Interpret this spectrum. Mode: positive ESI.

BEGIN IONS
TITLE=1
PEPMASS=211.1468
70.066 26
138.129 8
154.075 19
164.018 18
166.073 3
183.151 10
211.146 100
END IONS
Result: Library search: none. No confident formula. Neutral losses: CO to 183.151. Small ions: 138.129 C9H16N+, 70.066 C4H8N+. Often a marker: 70.066 (proline immonium); isomers are possible. Retention 3.6 min.

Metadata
Species: Burkholderia cenocepacia
Mass spectrometer: impact II
Treatment: vehicle (DMSO)
Medium: SCFM2
Extract: C18 solid-phase extraction
Strain: C5424
Time: 24 h
Project: Burkholderia trimethoprim SCFM2vsLB
MassIVE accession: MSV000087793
